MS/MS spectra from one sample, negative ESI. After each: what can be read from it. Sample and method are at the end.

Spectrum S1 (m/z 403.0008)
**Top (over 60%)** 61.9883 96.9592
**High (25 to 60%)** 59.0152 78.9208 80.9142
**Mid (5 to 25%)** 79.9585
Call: Fragments with one fitting formula: 59.0152 C2H3O2-. Tentative formulas, best first: C12H11N4O8S2- (score 0.17, explains 74%). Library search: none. RT 20 s. CE 30.

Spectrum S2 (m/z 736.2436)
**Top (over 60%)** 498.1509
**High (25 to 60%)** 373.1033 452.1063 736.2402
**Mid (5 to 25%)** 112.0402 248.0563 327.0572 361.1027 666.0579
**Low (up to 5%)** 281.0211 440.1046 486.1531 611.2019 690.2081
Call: Tentative formulas, best first: C34H42NO17- (score 0.36, explains 96%). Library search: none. RT 22 s. CE 30.

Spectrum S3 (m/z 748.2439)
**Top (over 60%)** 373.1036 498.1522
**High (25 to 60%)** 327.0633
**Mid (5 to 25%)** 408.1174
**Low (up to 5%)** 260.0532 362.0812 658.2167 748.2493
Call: Tentative formulas, best first: C35H42NO17- (score 0.38, explains 100%). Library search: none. RT 22 s. CE 30.

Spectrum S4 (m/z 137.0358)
**Top (over 60%)** 64.0081 65.0159 [C3HN2- (C3H4O2 lost)]
Call: C6H5N2O2-; most likely C6H6N2O2 as [M-H]-. No structure assigned. RT 22 s. CE 30.
Structure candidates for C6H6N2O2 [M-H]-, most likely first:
  ethyl 2,2-dicyanoacetate, CCOC(=O)C(C#N)C#N 0.31
  5-ethoxy-1,3-oxazole-4-carbonitrile, CCOc1ocnc1C#N 0.03
  not listed 0.66

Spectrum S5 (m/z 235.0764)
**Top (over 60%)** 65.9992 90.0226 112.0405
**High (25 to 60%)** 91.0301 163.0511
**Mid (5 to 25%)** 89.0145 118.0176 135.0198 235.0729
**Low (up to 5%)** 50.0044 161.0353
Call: Tentative formulas, best first: C8H15N2O4S- (score 0.10, explains 94%). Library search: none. RT 22 s. CE 30.

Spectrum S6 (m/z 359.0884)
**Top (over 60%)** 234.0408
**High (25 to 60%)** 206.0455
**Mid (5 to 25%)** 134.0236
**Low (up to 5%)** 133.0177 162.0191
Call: Tentative formulas, best first: C17H15N2O7- (score 0.50, explains 100%). If right, neutral C17H16N2O7, [M-H]-. If C17H15N2O7-: main product ions: 234.0408 C11H8NO5-, 206.0455 C10H8NO4-, 134.0236 C7H4NO2-. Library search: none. RT 22 s. CE 30.

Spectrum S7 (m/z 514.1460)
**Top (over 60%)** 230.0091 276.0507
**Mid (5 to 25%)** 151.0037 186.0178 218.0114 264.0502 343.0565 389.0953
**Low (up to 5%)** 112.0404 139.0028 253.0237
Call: Tentative formulas, best first: C22H29NO11P- (score 0.29, explains 100%). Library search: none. RT 22 s. CE 30.

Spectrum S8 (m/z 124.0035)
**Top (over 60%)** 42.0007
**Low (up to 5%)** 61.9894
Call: Ion formula C5H2NO3-; adduct and structure open. Possibly formed in the source. Much of the strong signal is not assigned to this ion. RT 24 s. CE 30.

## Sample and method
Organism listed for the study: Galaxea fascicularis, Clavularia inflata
MS platform: ABI Sciex 6600 TripleTOF
Study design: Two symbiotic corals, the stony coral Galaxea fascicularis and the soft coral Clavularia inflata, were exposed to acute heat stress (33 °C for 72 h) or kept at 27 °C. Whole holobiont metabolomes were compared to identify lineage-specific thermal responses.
Run details: time: 72 h; material: whole coral holobiont; method: HILIC, negative mode; treatment: control (27 °C); chromatography: HILIC; ACQUITY UPLC BEH Amide (100 x 2.1mm,1.7um)
Project: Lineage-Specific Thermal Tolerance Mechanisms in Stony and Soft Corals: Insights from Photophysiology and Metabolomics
